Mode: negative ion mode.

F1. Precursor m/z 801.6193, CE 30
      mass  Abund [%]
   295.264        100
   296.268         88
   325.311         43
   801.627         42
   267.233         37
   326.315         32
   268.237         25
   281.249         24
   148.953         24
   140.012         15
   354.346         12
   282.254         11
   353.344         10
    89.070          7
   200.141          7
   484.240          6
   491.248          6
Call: [M-H]- of PE 40:1, C45H88NO8P. The selected precursor is its M+1 isotope peak. (p = 0.93). Retention time: 1102 s.

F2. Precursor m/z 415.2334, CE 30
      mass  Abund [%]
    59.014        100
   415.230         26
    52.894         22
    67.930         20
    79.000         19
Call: Ion formula probably C21H35O8-. (p = 0.87) The spectrum may be mixed. Retention time: 1102 s.
Assigned peaks: 59.014 C2H3O2-; 415.230 C21H35O8- precursor

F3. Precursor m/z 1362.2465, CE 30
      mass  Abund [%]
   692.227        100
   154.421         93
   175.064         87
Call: Composition C84H165N2O10-; not identified further. This ion alone may not settle the call. Some main peaks are unassigned, so the spectrum may be mixed. Retention time: 1103 s.

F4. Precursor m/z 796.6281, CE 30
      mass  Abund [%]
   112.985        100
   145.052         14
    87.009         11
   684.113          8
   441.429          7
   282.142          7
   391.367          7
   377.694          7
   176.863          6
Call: A weak lead: Cer 42:0;O4, C42H85NO5, [M+CF3COO]-. This ion alone may not settle the call. (p = 0.63) The spectrum may be mixed. Retention time: 1104 s.
Assigned peaks: 87.009 C3H3O3-; 112.985 C2F3O2-

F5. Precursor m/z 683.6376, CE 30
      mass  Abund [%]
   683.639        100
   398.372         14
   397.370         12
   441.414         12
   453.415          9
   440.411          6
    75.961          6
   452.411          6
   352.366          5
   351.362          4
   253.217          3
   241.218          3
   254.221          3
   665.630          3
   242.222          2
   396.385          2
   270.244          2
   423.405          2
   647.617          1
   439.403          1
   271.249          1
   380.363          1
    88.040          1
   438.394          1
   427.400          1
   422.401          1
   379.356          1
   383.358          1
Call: Ion formula probably C42H84NO5-. The selected precursor is its M+1 isotope peak. Retention time: 1102 s.

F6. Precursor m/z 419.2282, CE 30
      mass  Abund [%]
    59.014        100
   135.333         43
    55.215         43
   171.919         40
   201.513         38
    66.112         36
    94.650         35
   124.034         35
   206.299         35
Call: Ion formula probably C20H35O9-. Some main peaks are unassigned, so the spectrum may be mixed. The spectrum may be mixed. Retention time: 1104 s.

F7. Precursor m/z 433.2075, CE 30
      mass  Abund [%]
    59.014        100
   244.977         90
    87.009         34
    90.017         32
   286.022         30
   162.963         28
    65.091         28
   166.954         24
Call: Ion formula probably C20H33O10-. This scan alone may not settle the call. Some main peaks are unassigned, so the spectrum may be mixed. Retention time: 1102 s.

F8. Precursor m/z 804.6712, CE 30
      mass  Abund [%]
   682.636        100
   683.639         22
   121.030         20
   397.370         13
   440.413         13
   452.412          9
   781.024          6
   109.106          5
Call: Ion formula probably C49H90NO7-. (p = 0.81). Retention time: 1103 s.
Assigned peaks: 121.030 C7H5O2-; 397.370 C25H49O3-; 452.412 C28H54NO3-; 682.636 C42H84NO5-

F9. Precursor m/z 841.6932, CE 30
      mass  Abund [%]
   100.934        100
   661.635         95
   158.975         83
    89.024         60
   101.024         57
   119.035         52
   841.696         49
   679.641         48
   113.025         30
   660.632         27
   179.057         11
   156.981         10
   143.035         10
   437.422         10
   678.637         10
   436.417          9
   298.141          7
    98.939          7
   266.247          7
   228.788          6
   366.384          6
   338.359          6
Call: Composition C49H94NO9-; not identified further. The selected precursor is its M+1 isotope peak. Retention time: 1103 s.

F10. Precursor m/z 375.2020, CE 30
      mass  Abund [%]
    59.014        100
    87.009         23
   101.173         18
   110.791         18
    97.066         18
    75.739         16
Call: Composition C18H31O8-; not identified further. (p = 0.98) The spectrum may be mixed. Retention time: 1104 s.
Assigned peaks: 59.014 C2H3O2-; 87.009 C3H3O3-; 97.066 C6H9O-

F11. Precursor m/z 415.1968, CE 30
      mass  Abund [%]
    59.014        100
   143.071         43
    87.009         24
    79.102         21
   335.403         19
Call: Ion formula probably C20H31O9-. (p = 0.73) The spectrum may be mixed. Retention time: 1104 s.
Assigned peaks: 59.014 C2H3O2-; 87.009 C3H3O3-; 143.071 C7H11O3-

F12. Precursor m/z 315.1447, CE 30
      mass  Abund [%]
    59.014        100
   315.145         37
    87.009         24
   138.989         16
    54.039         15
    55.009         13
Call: Ion formula probably C15H23O7-. (p = 0.78). Retention time: 1103 s.
Assigned peaks: 59.014 C2H3O2-; 87.009 C3H3O3-; 138.989 C2H3O7-; 315.145 C15H23O7- precursor

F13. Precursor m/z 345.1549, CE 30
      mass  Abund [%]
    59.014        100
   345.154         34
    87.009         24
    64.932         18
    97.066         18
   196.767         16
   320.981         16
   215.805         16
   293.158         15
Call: Composition C16H25O8-; not identified further. This scan alone may not settle the call. (p = 0.95) The spectrum may be mixed. Retention time: 1103 s.
Assigned peaks: 59.014 C2H3O2-; 87.009 C3H3O3-; 97.066 C6H9O-; 345.154 C16H25O8- precursor

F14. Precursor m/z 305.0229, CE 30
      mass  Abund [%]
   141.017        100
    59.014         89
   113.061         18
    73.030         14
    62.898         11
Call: Likely salt cluster ion: C8H12O8Na3-. (p = 0.97) The spectrum may be mixed. Retention time: 1102 s.

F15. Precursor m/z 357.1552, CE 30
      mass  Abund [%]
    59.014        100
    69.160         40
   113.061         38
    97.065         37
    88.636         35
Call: Composition C17H25O8-; not identified further. (p = 0.91) The spectrum may be mixed. Retention time: 1102 s.
Assigned peaks: 59.014 C2H3O2-; 97.065 C6H9O-; 113.061 C6H9O2-

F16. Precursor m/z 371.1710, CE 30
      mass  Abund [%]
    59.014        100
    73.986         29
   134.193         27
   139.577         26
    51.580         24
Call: Composition C18H27O8-; not identified further. This scan alone may not settle the call. The spectrum may be mixed. Retention time: 1102 s.

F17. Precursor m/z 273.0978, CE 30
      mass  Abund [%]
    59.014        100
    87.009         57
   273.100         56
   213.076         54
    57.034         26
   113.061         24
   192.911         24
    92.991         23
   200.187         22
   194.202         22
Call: Precursor loses C2H4O2 to 213.076. The spectrum may be mixed. Retention time: 1103 s.

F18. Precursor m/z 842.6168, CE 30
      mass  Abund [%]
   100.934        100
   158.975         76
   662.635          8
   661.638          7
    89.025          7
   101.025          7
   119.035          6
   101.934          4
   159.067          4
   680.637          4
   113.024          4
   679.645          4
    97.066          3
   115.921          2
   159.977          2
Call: No confident match or formula. Retention time: 1103 s.

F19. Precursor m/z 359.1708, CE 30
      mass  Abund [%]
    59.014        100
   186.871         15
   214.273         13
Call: Composition C17H27O8-; not identified further. (p = 0.90). Retention time: 1103 s.
Assigned peaks: 59.014 C2H3O2-

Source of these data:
MS platform: Thermo Orbitrap ID-X Tribrid
Study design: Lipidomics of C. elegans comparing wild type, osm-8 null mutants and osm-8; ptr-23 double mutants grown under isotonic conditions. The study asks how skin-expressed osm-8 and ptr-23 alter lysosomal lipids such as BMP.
Run type: pooled QC
Method: negative mode lipidomics, C18
Sample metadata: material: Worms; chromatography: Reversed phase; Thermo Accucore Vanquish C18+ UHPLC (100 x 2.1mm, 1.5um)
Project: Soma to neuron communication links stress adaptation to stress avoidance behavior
